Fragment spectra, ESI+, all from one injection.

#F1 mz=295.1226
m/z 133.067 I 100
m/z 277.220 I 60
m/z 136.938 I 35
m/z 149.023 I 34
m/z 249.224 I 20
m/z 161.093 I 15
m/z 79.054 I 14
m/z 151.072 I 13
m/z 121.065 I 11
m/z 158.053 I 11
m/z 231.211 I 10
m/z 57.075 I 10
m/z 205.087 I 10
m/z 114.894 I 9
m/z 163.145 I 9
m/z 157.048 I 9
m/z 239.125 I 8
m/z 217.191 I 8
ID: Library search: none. Formula: undetermined. Low-mass fragments fit 79.054 C6H7+. Retention 0.5 min.

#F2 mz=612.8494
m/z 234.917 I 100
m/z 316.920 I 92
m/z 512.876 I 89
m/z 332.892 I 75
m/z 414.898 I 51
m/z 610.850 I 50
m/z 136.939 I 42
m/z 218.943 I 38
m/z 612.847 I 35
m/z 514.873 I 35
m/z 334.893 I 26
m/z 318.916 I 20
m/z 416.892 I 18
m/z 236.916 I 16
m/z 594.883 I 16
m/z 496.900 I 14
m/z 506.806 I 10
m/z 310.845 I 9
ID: Likely inorganic or metal-containing ion. Retention 0.4 min.

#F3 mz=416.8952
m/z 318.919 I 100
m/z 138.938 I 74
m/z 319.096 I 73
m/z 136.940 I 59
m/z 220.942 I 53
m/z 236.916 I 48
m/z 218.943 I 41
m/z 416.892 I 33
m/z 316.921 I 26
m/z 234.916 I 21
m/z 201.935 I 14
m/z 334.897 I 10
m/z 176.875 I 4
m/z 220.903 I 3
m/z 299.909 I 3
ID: Likely inorganic or metal-containing ion. Retention 0.4 min.

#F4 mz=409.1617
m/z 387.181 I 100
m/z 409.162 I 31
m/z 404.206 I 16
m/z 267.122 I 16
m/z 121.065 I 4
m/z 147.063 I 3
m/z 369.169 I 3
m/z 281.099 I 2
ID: The ion is C22H26NaO6+. Another ion of the same compound would help confirm this. Some main peaks are unassigned, so the spectrum may be mixed. Retention 0.5 min.

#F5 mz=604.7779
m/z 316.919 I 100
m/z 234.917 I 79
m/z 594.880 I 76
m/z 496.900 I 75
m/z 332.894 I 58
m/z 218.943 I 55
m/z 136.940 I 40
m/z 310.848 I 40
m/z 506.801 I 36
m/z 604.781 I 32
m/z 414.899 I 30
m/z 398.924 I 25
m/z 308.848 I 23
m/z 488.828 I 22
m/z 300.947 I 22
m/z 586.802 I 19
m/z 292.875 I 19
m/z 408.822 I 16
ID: Likely inorganic or metal-containing ion. Retention 0.4 min.

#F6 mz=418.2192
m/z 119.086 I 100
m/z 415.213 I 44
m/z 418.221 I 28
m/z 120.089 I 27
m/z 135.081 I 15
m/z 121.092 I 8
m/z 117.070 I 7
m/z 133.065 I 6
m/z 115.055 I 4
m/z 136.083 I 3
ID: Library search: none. Formula: undetermined. Low-mass fragments fit 119.086 C9H11+, 117.070 C9H9+. Retention 0.6 min.

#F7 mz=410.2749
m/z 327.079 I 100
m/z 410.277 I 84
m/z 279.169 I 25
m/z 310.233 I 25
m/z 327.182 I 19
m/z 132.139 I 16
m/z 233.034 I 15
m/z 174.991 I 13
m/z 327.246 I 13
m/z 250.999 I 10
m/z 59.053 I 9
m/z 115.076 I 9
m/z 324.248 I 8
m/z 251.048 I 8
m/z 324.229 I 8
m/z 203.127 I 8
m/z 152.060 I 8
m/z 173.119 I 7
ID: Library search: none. Formula: undetermined. Low-mass fragments fit 132.139 C7H18NO+. Retention 0.1 min.

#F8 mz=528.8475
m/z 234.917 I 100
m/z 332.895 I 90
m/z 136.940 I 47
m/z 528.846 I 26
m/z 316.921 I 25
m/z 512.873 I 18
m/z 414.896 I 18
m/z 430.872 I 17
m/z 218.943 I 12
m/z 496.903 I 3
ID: Likely inorganic or metal-containing ion. Retention 0.4 min.

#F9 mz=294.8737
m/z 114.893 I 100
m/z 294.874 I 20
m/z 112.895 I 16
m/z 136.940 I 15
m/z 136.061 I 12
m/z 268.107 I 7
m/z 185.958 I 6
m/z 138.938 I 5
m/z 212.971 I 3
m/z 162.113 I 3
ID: Likely inorganic or metal-containing ion. Retention 0.4 min.

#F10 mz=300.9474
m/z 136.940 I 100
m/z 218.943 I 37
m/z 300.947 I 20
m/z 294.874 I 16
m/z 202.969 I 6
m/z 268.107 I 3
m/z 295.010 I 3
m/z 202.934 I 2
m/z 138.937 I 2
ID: Likely inorganic or metal-containing ion. Retention 0.4 min.

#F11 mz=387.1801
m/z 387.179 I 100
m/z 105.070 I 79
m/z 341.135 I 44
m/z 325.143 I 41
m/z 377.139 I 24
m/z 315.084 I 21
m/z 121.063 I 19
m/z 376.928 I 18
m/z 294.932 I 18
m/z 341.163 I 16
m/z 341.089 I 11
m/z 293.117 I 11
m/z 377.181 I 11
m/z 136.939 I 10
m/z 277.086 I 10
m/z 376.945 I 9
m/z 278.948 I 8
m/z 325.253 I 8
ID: Ion C22H27O6+, likely [M+H]+ of C22H26O6; structure open. Retention 0.5 min.

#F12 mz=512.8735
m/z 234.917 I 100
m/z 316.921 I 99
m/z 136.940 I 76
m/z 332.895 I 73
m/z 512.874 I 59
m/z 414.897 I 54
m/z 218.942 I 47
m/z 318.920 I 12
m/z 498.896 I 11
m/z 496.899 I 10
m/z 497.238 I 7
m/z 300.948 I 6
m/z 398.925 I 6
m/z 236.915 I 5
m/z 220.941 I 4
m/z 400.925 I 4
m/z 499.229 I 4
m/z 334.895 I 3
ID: Likely inorganic or metal-containing ion. Retention 0.4 min.

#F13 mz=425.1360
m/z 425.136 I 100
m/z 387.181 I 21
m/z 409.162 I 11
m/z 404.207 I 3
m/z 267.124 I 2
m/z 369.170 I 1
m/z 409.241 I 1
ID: Ion formula probably C22H26KO6+. Another ion of the same compound would help confirm this. Retention 0.5 min.

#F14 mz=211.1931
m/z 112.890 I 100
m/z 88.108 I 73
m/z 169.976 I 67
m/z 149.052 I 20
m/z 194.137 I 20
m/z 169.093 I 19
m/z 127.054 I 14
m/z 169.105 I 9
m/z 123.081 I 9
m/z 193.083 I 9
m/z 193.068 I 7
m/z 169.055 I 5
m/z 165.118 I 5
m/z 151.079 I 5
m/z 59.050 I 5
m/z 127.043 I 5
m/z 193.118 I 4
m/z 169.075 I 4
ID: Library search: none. Formula: undetermined. Retention 0.4 min.

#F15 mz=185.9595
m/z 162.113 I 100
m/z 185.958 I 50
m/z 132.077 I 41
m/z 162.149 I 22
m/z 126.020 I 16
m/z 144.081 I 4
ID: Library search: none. Formula: undetermined. Retention 0.4 min.

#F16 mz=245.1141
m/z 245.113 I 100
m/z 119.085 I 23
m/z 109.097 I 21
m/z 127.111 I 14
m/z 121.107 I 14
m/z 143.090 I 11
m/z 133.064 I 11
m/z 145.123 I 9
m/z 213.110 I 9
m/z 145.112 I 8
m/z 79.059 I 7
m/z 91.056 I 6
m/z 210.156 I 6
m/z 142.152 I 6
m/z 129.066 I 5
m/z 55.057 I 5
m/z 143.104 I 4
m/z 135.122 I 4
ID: Ion formula probably C13H18NaO3+. Retention 0.5 min.

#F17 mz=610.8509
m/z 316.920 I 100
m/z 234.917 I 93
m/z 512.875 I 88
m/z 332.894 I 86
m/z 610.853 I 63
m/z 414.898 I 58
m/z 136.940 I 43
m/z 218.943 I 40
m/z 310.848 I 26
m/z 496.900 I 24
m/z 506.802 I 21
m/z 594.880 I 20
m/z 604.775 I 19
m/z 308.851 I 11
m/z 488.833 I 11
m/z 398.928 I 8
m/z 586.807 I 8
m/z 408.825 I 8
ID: Likely inorganic or metal-containing ion. Retention 0.4 min.

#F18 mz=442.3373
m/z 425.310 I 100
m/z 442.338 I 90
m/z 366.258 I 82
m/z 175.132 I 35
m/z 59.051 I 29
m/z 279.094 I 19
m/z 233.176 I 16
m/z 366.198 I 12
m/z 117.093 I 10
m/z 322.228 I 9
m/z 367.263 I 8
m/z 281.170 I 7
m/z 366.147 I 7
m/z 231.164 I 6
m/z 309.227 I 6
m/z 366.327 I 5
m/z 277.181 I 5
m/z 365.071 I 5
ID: Tentatively PPG (7), CC(O)COC(C)COC(C)COC(C)COC(C)COC(C)COC(C)CO or a related isomer (C21H44O8, [M+NH4]+). Likely class: Organooxygen compounds. This scan alone may not settle the call. Retention 0.1 min.
Structure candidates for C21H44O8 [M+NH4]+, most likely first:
PPG (7), CC(O)COC(C)COC(C)COC(C)COC(C)COC(C)COC(C)CO (0.34)
CC(O)COCC(C)OCC(C)OCC(C)OCC(C)OCC(C)OCC(C)O (0.06)
OCCCOCCCOCCCOCCCOCCCOCCCOCCCO (0.05)
not listed (0.55)
Peak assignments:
442.338: C21H48NO8+ precursor
425.310: C21H45O8+ (NH3 lost)
309.227: C15H33O6+
233.176: C12H25O4+
175.132: C9H19O3+

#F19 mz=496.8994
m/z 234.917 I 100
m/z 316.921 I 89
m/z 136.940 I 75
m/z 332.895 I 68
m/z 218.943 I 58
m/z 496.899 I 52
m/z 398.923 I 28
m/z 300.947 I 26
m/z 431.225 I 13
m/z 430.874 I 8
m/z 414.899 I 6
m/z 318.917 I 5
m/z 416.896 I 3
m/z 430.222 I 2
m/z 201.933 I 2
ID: Likely inorganic or metal-containing ion. Retention 0.4 min.

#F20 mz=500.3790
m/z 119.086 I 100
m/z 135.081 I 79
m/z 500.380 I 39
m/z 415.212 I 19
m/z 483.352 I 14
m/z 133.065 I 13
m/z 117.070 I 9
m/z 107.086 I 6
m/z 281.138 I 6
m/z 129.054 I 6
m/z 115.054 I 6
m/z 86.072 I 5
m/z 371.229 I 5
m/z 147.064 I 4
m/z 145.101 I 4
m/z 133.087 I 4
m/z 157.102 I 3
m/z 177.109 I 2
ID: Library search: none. Formula: undetermined. Mass differences fit NH3 to 483.352. Low-mass fragments fit 119.086 C9H11+, 117.070 C9H9+, 115.054 C9H7+, 107.086 C8H11+. Retention 0.7 min.

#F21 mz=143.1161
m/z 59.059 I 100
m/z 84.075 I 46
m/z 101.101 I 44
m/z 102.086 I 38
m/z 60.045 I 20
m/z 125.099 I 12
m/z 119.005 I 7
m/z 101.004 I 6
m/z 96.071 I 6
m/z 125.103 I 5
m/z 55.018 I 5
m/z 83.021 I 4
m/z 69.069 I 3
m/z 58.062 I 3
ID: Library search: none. Formula: undetermined. Low-mass fragments fit 59.059 C2H7N2+. Retention 0.1 min.

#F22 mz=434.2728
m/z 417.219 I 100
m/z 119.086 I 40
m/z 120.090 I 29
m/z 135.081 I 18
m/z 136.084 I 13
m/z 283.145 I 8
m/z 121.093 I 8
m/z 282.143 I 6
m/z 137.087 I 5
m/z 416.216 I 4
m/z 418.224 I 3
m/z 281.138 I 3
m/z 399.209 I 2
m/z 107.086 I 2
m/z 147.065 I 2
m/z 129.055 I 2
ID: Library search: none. Formula: undetermined. Low-mass fragments fit 135.081 C9H11O+, 119.086 C9H11+. Retention 0.6 min.

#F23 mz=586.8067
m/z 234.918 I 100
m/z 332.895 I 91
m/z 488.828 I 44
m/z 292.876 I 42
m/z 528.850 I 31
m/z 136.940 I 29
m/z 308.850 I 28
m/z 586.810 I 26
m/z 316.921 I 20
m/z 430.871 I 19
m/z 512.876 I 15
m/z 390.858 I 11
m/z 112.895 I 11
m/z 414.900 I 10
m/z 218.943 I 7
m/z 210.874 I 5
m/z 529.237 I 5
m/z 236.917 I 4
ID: Likely inorganic or metal-containing ion. Retention 0.4 min.

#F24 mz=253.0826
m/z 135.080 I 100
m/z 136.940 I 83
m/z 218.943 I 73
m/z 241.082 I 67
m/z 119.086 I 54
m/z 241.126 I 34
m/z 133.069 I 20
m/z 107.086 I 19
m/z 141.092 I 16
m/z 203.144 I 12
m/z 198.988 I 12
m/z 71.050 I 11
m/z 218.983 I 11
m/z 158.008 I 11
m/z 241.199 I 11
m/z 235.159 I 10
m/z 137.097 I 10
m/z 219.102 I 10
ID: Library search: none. Formula: undetermined. Low-mass fragments fit 119.086 C9H11+, 107.086 C8H11+, 71.050 C4H7O+. Retention 0.5 min.

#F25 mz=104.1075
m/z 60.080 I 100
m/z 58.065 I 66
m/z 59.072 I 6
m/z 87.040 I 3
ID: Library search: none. Candidate ion formulas, none certain: C5H14NO+, score 0.54. If C5H14NO+: main product ions: 60.080 C3H10N+, 58.065 C3H8N+. Mass differences fit C2H6O to 58.065. Retention 0.4 min.

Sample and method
Species: Mus musculus
Material: retinal tissue
Method: QTOF positive mode
Sex: male
Time: 1 year old
Genotype: ABCA1/ABCG1 double knockout, RPE specific (Tyrosinase Cre)
Project: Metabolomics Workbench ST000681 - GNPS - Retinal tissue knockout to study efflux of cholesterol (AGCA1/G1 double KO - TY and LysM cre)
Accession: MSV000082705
